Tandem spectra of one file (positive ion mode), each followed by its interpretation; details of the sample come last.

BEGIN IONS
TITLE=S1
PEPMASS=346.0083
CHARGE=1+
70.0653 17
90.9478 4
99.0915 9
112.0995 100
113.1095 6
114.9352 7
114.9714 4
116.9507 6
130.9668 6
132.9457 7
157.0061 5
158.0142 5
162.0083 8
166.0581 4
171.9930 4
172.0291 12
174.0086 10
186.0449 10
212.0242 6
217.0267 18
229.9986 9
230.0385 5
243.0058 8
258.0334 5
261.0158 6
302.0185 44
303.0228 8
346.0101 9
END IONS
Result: Precursor loses CO2 to 302.0185. By mass alone: 99.0915 C5H11N2+, 70.0653 C4H8N+. Candidate ion formulas, none certain: C12H13ClN3O3S2+ 0.10. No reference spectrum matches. Retention time: 23 s.

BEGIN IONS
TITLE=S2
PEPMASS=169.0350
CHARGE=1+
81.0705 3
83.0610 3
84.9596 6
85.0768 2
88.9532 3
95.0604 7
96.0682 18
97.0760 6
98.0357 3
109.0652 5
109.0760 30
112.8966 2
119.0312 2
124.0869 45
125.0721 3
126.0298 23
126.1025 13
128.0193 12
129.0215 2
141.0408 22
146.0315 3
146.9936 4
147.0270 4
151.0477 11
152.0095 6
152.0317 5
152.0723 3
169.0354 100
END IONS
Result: Ion formula C5H5N4O3+; adduct and structure open. Retention time: 24 s.

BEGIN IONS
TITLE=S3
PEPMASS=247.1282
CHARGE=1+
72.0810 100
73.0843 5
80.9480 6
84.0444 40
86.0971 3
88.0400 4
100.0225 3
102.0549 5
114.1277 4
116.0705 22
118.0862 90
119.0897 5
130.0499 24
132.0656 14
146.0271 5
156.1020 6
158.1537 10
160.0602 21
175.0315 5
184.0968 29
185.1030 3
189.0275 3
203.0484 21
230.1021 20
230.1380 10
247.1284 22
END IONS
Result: [M+H]+ of C10H18N2O5; best candidate, uncertain: gamma-glutamylvaline, CC(C)C(NC(=O)CCC(N)C(=O)O)C(=O)O. Class: Carboxylic acids and derivatives. Retention time: 25 s.
Peak assignments: 72.0810 C4H10N+; 84.0444 C4H6NO+; 102.0549 C4H8NO2+; 114.1277 C7H16N+; 116.0705 C5H10NO2+; 118.0862 C5H12NO2+; 130.0499 C5H8NO3+; 132.0656 C5H10NO3+; 156.1020 C8H14NO2+; 160.0602 C6H10NO4+; 184.0968 C9H14NO3+; 230.1021 C10H16NO5+; 247.1284 C10H19N2O5+ (precursor)
Structure candidates for C10H18N2O5 [M+H]+, most likely first: gamma-glutamylvaline, CC(C)C(NC(=O)CCC(N)C(=O)O)C(=O)O, p=0.67; 2-amino-5-[[(1S)-1-carboxybutyl]amino]-5-oxopentanoic acid, CCCC(NC(=O)CCC(N)C(=O)O)C(=O)O, p=0.04; none of these, p=0.29

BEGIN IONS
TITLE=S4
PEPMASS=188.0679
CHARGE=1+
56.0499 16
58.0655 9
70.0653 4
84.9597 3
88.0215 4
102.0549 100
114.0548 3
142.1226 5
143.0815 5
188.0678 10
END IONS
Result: [M+Na]+ of C9H11NO2, probably Phenylalanine, NC(Cc1ccccc1)C(=O)O. This ion alone may not settle the call. Retention time: 27 s.
Peak assignments: 56.0499 C3H6N+; 58.0655 C3H8N+; 70.0653 C4H8N+; 102.0549 C4H8NO2+; 188.0678 C9H11NNaO2+ (precursor)

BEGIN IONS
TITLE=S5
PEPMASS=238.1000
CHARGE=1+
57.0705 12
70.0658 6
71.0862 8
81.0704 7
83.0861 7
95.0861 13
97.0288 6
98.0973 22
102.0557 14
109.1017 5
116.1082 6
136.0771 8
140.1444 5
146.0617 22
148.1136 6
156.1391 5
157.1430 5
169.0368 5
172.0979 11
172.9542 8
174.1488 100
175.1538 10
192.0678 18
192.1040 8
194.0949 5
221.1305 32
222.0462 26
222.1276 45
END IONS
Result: By mass alone: 109.1017 C8H13+, 98.0973 C6H12N+, 95.0861 C7H11+, 83.0861 C6H11+, 81.0704 C6H9+, 71.0862 C5H11+, 70.0658 C4H8N+, 57.0705 C4H9+. No formula scored well. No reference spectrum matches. Retention time: 27 s.

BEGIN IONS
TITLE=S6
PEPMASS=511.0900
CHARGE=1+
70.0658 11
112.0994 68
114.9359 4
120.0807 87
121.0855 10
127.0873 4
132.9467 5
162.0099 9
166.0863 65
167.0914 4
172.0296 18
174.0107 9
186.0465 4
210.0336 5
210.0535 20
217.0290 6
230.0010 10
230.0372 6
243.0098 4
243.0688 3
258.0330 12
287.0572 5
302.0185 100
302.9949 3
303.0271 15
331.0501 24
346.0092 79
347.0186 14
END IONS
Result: By mass alone: 120.0807 C8H10N+, 70.0658 C4H8N+. No formula scored well. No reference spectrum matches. Retention time: 28 s.

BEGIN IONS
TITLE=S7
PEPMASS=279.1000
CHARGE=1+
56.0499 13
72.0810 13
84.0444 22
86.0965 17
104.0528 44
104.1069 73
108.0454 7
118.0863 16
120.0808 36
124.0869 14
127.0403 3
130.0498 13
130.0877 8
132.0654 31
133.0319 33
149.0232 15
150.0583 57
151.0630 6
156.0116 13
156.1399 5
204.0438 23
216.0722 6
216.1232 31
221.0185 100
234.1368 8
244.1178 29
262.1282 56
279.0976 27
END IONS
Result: Ion formula C10H19N2O5S+; adduct and structure open. Class: Carboxylic acids and derivatives. Retention time: 28 s.
Peak assignments: 56.0499 C3H6N+; 72.0810 C4H10N+; 84.0444 C4H6NO+; 86.0965 C5H12N+; 104.0528 C4H10NS+; 104.1069 C5H14NO+; 118.0863 C5H12NO2+; 120.0808 C8H10N+; 130.0498 C5H8NO3+; 132.0654 C5H10NO3+; 133.0319 C5H9O2S+; 149.0232 C8H5O3+; 150.0583 C5H12NO2S+; 216.1232 C10H18NO4+; 279.0976 C10H19N2O5S+ (precursor)

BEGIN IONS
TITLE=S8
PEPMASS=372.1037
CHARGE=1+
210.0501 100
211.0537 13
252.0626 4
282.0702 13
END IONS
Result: Ion formula probably C17H19NNaO7+. This ion alone may not settle the call. Retention time: 28 s.
Peak assignments: 282.0702 C11H15NaO7+•

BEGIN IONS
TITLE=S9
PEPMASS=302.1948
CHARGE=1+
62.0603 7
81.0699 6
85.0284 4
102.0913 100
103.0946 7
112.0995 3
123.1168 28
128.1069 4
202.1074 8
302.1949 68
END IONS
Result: [M+H]+ of C15H27NO5; best candidate, uncertain: CC1(C)CC(OC(=O)CCC(=O)O)CC(C)(C)N1CCO. Retention time: 29 s.
Peak assignments: 62.0603 C2H8NO+; 81.0699 C6H9+; 85.0284 C4H5O2+; 102.0913 C5H12NO+; 123.1168 C9H15+; 202.1074 C9H16NO4+; 302.1949 C15H28NO5+ (precursor)
Structure candidates for C15H27NO5 [M+H]+, most likely first: CC1(C)CC(OC(=O)CCC(=O)O)CC(C)(C)N1CCO, p=0.64; CC1(C)CC(O)CC(C)(C)N1CCOC(=O)CCC(=O)O, p=0.05; CCON1C(C)(C)CC(OC(=O)CCC(=O)O)CC1(C)C, p=0.04; CC(O)N1C(C)(C)CC(OC(=O)CCC(=O)O)CC1(C)C, p=0.03; none of these, p=0.24

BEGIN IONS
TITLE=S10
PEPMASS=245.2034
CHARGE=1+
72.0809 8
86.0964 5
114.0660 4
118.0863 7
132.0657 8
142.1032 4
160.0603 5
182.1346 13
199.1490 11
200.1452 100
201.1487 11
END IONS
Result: Precursor loses C2H7N to 200.1452. By mass alone: 72.0809 C4H10N+. No formula scored well. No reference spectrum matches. Retention time: 29 s.

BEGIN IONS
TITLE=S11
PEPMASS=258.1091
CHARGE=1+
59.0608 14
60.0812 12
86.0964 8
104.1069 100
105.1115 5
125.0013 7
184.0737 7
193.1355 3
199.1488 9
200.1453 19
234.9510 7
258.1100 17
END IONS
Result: Ion formula C8H21NO6P+; adduct and structure open. A better scan would help confirm this. Retention time: 30 s.
Peak assignments: 60.0812 C3H10N+; 86.0964 C5H12N+; 104.1069 C5H14NO+; 184.0737 C5H15NO4P+; 258.1100 C8H21NO6P+ (precursor)

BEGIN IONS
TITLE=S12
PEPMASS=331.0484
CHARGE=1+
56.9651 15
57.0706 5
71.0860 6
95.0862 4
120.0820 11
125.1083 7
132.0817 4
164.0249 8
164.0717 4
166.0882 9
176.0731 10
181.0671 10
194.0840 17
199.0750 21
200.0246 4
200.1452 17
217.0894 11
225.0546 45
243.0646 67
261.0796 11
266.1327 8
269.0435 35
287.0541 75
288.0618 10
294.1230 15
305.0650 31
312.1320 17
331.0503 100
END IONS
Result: Reads as metal adduct ion. Retention time: 30 s.

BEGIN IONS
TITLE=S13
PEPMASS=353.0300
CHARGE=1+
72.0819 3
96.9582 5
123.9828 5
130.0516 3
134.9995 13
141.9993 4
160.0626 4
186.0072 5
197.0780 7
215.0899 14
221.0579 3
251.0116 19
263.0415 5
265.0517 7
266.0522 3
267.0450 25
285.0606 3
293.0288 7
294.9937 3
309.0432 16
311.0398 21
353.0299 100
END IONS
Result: Reads as metal adduct ion. Retention time: 31 s.

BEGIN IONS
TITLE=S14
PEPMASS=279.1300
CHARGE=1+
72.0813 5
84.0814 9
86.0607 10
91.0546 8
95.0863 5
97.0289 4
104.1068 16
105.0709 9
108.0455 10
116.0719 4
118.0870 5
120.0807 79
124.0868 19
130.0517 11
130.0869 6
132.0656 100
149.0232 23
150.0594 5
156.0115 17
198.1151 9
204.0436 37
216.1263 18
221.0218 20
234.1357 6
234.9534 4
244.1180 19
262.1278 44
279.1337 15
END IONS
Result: By mass alone: 132.0656 C5H10NO3+, 120.0807 C8H10N+, 104.1068 C5H14NO+, 91.0546 C7H7+, 86.0607 C4H8NO+, 84.0814 C5H10N+, 72.0813 C4H10N+. Candidate ion formulas, none certain: C9H19N4O6+ 0.11. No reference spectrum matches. Retention time: 31 s.

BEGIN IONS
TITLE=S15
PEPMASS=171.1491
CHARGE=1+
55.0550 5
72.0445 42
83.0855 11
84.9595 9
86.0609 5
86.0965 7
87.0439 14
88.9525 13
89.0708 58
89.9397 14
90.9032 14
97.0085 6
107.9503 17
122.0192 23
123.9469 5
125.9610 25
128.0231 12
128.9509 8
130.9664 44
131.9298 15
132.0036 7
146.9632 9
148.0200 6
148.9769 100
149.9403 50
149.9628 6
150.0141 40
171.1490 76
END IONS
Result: Ion formula probably C9H19N2O+. Much of the strong signal is not assigned to this ion. Retention time: 32 s.

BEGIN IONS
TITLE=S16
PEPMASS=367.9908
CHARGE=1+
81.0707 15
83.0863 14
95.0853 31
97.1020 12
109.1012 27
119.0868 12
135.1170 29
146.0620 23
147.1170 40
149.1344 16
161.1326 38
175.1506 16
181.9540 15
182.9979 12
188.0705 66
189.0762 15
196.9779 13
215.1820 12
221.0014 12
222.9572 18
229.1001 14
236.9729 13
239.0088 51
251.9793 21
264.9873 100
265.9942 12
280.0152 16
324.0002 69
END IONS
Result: Reads as metal adduct ion. A better scan would help confirm this. Retention time: 33 s.

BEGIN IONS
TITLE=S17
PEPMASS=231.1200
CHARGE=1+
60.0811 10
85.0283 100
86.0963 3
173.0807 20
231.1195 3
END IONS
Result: By mass alone: 60.0811 C3H10N+. No formula scored well. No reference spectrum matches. Retention time: 34 s.

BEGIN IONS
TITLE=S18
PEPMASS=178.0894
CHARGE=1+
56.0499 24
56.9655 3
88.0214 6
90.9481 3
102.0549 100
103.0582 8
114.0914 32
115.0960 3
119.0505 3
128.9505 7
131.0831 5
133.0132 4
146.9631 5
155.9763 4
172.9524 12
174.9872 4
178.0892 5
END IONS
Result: Ion formula probably C7H16NO2S+. Retention time: 34 s.
Peak assignments: 56.0499 C3H6N+; 88.0214 C3H6NS+; 102.0549 C4H8NO2+; 114.0914 C6H12NO+; 178.0892 C7H16NO2S+ (precursor)
Structure candidates, most likely first: Methionine ethyl ester, CCOC(=O)C(N)CCSC as [M+H]+, p=0.15; [(3S)-3-amino-3-carboxypropyl]-ethyl-methylsulfanium, CC[S+](C)CCC(N)C(=O)O as [M+H]+, p=0.06; none of these, p=0.79

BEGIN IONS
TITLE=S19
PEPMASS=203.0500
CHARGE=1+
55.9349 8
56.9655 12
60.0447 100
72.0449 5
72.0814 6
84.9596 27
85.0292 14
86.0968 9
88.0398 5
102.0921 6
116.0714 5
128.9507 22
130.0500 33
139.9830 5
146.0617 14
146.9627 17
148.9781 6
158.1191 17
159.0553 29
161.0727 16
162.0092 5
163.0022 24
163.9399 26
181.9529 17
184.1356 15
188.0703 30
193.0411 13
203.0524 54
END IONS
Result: By mass alone: 130.0500 C5H8NO3+, 116.0714 C5H10NO2+, 85.0292 C4H5O2+, 72.0814 C4H10N+, 72.0449 C3H6NO+, 60.0447 C2H6NO+. No formula scored well. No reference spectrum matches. Retention time: 35 s.

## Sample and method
Organism: Homo sapiens
Instrument: Q Exactive
Preparation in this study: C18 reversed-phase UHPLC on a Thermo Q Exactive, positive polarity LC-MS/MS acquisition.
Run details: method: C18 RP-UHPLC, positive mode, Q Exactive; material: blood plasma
Dataset: ONR HumanStudy
Keywords: Sleep
